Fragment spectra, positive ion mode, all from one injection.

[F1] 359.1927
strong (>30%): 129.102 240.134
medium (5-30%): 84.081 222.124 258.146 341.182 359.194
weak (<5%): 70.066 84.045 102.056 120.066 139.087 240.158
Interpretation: [M+H-H2O]+ of C15H28N4O7; a weak lead is Glu-Lys-Thr, CC(O)C(NC(=O)C(CCCCN)NC(=O)C(N)CCC(=O)O)C(=O)O or something close to it. tR 22 s.
Annotated peaks: 84.045 C4H6NO+; 84.081 C5H10N+; 120.066 C4H10NO3+; 129.102 C6H13N2O+; 222.124 C11H16N3O2+; 240.134 C11H18N3O3+; 258.146 C11H20N3O4+; 341.182 C15H25N4O5+; 359.194 C15H27N4O6+ precursor
Ranked candidates: Glu-Lys-Thr, CC(O)C(NC(=O)C(CCCCN)NC(=O)C(N)CCC(=O)O)C(=O)O as [M+H-H2O]+ (28%); CC(O)C(NC(=O)C(CCCCN)NC(=O)C1CCC(=O)N1)C(=O)O as [M+H]+ (in silico) (3%); none of these (69%)

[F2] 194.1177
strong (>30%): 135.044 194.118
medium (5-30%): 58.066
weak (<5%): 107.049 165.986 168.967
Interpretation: [M]+ of C11H16NO2; best candidate, uncertain: (4-carboxyphenyl)methyl-trimethylazanium, C[N+](C)(C)Cc1ccc(C(=O)O)cc1. tR 24 s.
Annotated peaks: 58.066 C3H8N+; 107.049 C7H7O+; 135.044 C8H7O2+; 194.118 C11H16NO2+ precursor
Ranked candidates for C11H16NO2 [M]+: (4-carboxyphenyl)methyl-trimethylazanium, C[N+](C)(C)Cc1ccc(C(=O)O)cc1 (58%); (3-carboxyphenyl)methyl-trimethylazanium, C[N+](C)(C)Cc1cccc(C(=O)O)c1 (6%); none of these (36%)

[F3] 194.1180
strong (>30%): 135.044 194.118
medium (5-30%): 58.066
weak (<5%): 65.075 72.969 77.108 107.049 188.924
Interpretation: [M]+ of C11H16NO2; best candidate, uncertain: (4-carboxyphenyl)methyl-trimethylazanium, C[N+](C)(C)Cc1ccc(C(=O)O)cc1. tR 79 s.
Annotated peaks: 58.066 C3H8N+; 107.049 C7H7O+; 135.044 C8H7O2+; 194.118 C11H16NO2+ precursor
Ranked candidates for C11H16NO2 [M]+: (4-carboxyphenyl)methyl-trimethylazanium, C[N+](C)(C)Cc1ccc(C(=O)O)cc1 (58%); (3-carboxyphenyl)methyl-trimethylazanium, C[N+](C)(C)Cc1cccc(C(=O)O)c1 (6%); none of these (36%)

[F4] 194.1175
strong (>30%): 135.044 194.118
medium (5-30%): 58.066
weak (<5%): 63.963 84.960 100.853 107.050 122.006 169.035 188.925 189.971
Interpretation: [M]+ of C11H16NO2; best candidate, uncertain: (4-carboxyphenyl)methyl-trimethylazanium, C[N+](C)(C)Cc1ccc(C(=O)O)cc1. tR 125 s.
Annotated peaks: 58.066 C3H8N+; 107.050 C7H7O+; 135.044 C8H7O2+; 194.118 C11H16NO2+ precursor
Ranked candidates for C11H16NO2 [M]+: (4-carboxyphenyl)methyl-trimethylazanium, C[N+](C)(C)Cc1ccc(C(=O)O)cc1 (57%); (3-carboxyphenyl)methyl-trimethylazanium, C[N+](C)(C)Cc1cccc(C(=O)O)c1 (6%); none of these (37%)

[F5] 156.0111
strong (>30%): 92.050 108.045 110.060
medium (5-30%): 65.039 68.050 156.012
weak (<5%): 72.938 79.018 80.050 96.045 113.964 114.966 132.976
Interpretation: [M+H-H2O]+ of C6H7NO3S, probably Sulfanilic acid, Nc1ccc(S(=O)(=O)O)cc1. Likely class: Benzene and substituted derivatives. tR 142 s.
Annotated peaks: 65.039 C5H5+; 68.050 C4H6N+; 92.050 C6H6N+ (*c1ccc(N)cc1); 108.045 C6H6NO+; 113.964 C3NO2S+; 156.012 C6H6NO2S+ precursor
Ranked candidates for C6H7NO3S [M+H-H2O]+: Sulfanilic acid, Nc1ccc(S(=O)(=O)O)cc1 (86%); none of these (14%)

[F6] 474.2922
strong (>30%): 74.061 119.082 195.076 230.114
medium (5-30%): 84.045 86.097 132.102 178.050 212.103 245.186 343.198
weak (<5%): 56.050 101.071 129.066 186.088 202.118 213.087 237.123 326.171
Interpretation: Ion formula probably C20H44NO11+. A better scan would help confirm this. tR 155 s.

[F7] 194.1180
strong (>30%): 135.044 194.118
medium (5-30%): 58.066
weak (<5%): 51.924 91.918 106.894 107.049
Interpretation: [M]+ of C11H16NO2; best candidate, uncertain: (4-carboxyphenyl)methyl-trimethylazanium, C[N+](C)(C)Cc1ccc(C(=O)O)cc1. tR 193 s.
Annotated peaks: 58.066 C3H8N+; 107.049 C7H7O+; 135.044 C8H7O2+; 194.118 C11H16NO2+ precursor
Ranked candidates for C11H16NO2 [M]+: (4-carboxyphenyl)methyl-trimethylazanium, C[N+](C)(C)Cc1ccc(C(=O)O)cc1 (58%); (3-carboxyphenyl)methyl-trimethylazanium, C[N+](C)(C)Cc1cccc(C(=O)O)c1 (6%); none of these (36%)

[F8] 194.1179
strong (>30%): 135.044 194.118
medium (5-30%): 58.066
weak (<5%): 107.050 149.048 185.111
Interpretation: [M]+ of C11H16NO2; best candidate, uncertain: (4-carboxyphenyl)methyl-trimethylazanium, C[N+](C)(C)Cc1ccc(C(=O)O)cc1. tR 254 s.
Annotated peaks: 58.066 C3H8N+; 135.044 C8H7O2+; 194.118 C11H16NO2+ precursor
Ranked candidates for C11H16NO2 [M]+: (4-carboxyphenyl)methyl-trimethylazanium, C[N+](C)(C)Cc1ccc(C(=O)O)cc1 (58%); (3-carboxyphenyl)methyl-trimethylazanium, C[N+](C)(C)Cc1cccc(C(=O)O)c1 (6%); none of these (36%)

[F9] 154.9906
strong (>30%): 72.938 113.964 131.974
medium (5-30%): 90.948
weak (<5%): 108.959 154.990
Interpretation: Likely inorganic or metal-containing ion. tR 268 s.

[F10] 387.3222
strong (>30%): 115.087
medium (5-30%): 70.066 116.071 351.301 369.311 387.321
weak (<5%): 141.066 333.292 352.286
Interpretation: [M+H]+ of C21H42N2O4; a weak lead is 3-hydroxyhexadecanoyl ornithine, CCCCCCCCCCCCCC(O)CC(=O)NC(CCCN)C(=O)O or something close to it. Likely class: Carboxylic acids and derivatives. tR 274 s.
Annotated peaks: 70.066 C4H8N+; 115.087 C5H11N2O+; 116.071 C5H10NO2+; 351.301 C21H39N2O2+; 369.311 C21H41N2O3+; 387.321 C21H43N2O4+ precursor
Ranked candidates for C21H42N2O4 [M+H]+: 3-hydroxyhexadecanoyl ornithine, CCCCCCCCCCCCCC(O)CC(=O)NC(CCCN)C(=O)O (56%); none of these (44%)

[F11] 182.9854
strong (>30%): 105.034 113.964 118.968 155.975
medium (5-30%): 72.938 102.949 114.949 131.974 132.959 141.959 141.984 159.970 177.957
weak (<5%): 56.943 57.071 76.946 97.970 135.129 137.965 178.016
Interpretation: Likely inorganic or metal-containing ion. tR 283 s.

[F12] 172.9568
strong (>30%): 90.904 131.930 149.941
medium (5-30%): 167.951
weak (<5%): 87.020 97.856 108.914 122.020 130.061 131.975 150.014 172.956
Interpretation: Likely inorganic or metal-containing ion. tR 297 s.

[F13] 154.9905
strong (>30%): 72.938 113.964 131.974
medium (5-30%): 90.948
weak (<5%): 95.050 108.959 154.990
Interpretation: Likely inorganic or metal-containing ion. tR 314 s.

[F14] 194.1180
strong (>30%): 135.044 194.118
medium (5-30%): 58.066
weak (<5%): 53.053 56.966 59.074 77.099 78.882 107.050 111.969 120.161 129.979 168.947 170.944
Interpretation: [M]+ of C11H16NO2; best candidate, uncertain: (4-carboxyphenyl)methyl-trimethylazanium, C[N+](C)(C)Cc1ccc(C(=O)O)cc1. tR 317 s.
Annotated peaks: 58.066 C3H8N+; 135.044 C8H7O2+; 194.118 C11H16NO2+ precursor
Ranked candidates for C11H16NO2 [M]+: (4-carboxyphenyl)methyl-trimethylazanium, C[N+](C)(C)Cc1ccc(C(=O)O)cc1 (57%); (3-carboxyphenyl)methyl-trimethylazanium, C[N+](C)(C)Cc1cccc(C(=O)O)c1 (6%); none of these (37%)

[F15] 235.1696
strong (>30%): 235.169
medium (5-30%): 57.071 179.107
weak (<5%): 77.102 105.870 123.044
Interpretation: [M+H]+ of C15H22O2, probably 3,5-Ditert-butyl-4-hydroxybenzaldehyde, CC(C)(C)c1cc(C=O)cc(C(C)(C)C)c1O. tR 318 s.
Annotated peaks: 57.071 C4H9+ (*C(C)(C)C); 123.044 C7H7O2+; 179.107 C11H15O2+ (*c1cc(C=O)cc(C(C)(C)C)c1O); 235.169 C15H23O2+ precursor
Ranked candidates for C15H22O2 [M+H]+: 3,5-Ditert-butyl-4-hydroxybenzaldehyde, CC(C)(C)c1cc(C=O)cc(C(C)(C)C)c1O (88%); 3,5-Di-tert-butylsalicylaldehyde, CC(C)(C)c1cc(C=O)c(O)c(C(C)(C)C)c1 (6%); none of these (6%)

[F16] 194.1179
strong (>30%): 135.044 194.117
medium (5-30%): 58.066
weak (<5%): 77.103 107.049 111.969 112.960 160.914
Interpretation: [M]+ of C11H16NO2; best candidate, uncertain: (4-carboxyphenyl)methyl-trimethylazanium, C[N+](C)(C)Cc1ccc(C(=O)O)cc1. tR 338 s.
Annotated peaks: 58.066 C3H8N+; 107.049 C7H7O+; 135.044 C8H7O2+; 194.117 C11H16NO2+ precursor
Ranked candidates for C11H16NO2 [M]+: (4-carboxyphenyl)methyl-trimethylazanium, C[N+](C)(C)Cc1ccc(C(=O)O)cc1 (58%); (3-carboxyphenyl)methyl-trimethylazanium, C[N+](C)(C)Cc1cccc(C(=O)O)c1 (6%); none of these (36%)

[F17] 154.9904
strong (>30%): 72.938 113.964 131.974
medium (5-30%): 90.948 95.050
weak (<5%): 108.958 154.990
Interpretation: Likely inorganic or metal-containing ion. tR 345 s.

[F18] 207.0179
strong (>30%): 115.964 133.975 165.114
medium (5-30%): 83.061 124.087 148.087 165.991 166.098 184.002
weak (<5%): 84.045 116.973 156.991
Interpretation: Fragments with one fitting formula: 83.061 C4H7N2+. No confident formula. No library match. tR 358 s.

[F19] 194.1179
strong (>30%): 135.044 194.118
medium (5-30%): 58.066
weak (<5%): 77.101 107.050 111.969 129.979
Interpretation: [M]+ of C11H16NO2; best candidate, uncertain: (4-carboxyphenyl)methyl-trimethylazanium, C[N+](C)(C)Cc1ccc(C(=O)O)cc1. tR 360 s.
Annotated peaks: 58.066 C3H8N+; 107.050 C7H7O+; 135.044 C8H7O2+; 194.118 C11H16NO2+ precursor
Ranked candidates for C11H16NO2 [M]+: (4-carboxyphenyl)methyl-trimethylazanium, C[N+](C)(C)Cc1ccc(C(=O)O)cc1 (58%); (3-carboxyphenyl)methyl-trimethylazanium, C[N+](C)(C)Cc1cccc(C(=O)O)c1 (6%); none of these (36%)

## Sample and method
Organism listed for the study: Homo sapiens
MS platform: Q Exactive
Study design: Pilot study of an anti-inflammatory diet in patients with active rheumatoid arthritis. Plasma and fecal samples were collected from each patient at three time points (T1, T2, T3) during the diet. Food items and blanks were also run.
Extract: methanol-water (1:1)
Method: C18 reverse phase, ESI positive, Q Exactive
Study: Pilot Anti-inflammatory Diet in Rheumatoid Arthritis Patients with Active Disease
